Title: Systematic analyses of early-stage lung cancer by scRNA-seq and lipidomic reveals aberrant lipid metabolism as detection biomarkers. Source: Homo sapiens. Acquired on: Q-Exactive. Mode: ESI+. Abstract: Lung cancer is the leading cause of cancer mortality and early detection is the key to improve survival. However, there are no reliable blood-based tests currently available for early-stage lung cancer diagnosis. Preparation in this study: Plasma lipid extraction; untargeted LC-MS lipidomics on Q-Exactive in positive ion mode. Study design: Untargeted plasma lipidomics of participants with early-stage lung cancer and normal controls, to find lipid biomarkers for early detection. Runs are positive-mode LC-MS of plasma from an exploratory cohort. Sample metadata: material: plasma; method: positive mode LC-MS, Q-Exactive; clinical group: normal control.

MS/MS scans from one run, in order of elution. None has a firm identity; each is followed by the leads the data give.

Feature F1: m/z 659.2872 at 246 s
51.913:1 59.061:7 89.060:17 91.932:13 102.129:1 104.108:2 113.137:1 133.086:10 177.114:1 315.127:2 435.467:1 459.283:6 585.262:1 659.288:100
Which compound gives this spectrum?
[M+Na]+ of C33H50O8P2; best candidate, uncertain: CC(C)(C)c1ccc(OP2(=O)OCC3(CO2)COP(=O)(Oc2ccc(C(C)(C)C)cc2C(C)(C)C)OC3)c(C(C)(C)C)c1. This ion alone may not settle the call. (p = 0.60)

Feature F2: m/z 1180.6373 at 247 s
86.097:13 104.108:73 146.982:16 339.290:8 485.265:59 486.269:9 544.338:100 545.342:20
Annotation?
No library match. Formula: undetermined. Low-mass fragments fit 104.108 C5H14NO+, 86.097 C5H12N+.

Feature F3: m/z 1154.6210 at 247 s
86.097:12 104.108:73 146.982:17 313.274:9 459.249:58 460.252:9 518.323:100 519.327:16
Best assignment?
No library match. Formula: undetermined. Low-mass fragments fit 104.108 C5H14NO+, 86.097 C5H12N+.

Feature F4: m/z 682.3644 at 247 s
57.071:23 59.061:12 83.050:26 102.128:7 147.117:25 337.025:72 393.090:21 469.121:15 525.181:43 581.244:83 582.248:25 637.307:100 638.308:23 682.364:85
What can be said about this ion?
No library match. Formula: undetermined. Neutral losses: C2H7N to 637.307. Low-mass fragments fit 102.128 C6H16N+, 59.061 C2H7N2+, 57.071 C4H9+.

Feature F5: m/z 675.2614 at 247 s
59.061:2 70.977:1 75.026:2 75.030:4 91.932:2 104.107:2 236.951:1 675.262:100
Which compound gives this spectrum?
Tentative composition C33H50KO8P2+. This ion alone may not settle the call.

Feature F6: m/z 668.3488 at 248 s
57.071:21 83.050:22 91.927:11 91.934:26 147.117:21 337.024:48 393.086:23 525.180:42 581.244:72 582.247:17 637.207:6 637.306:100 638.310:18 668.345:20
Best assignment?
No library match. Formula: undetermined. Neutral losses: CH5N to 637.306. Low-mass fragments fit 57.071 C4H9+.

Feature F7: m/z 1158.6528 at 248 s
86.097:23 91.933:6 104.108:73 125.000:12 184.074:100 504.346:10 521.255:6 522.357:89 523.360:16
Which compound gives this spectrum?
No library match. Formula: undetermined. Low-mass fragments fit 104.108 C5H14NO+, 86.097 C5H12N+.

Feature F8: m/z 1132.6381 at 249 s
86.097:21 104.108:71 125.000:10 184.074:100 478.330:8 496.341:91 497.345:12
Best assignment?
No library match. Formula: undetermined. Low-mass fragments fit 104.108 C5H14NO+, 86.097 C5H12N+.
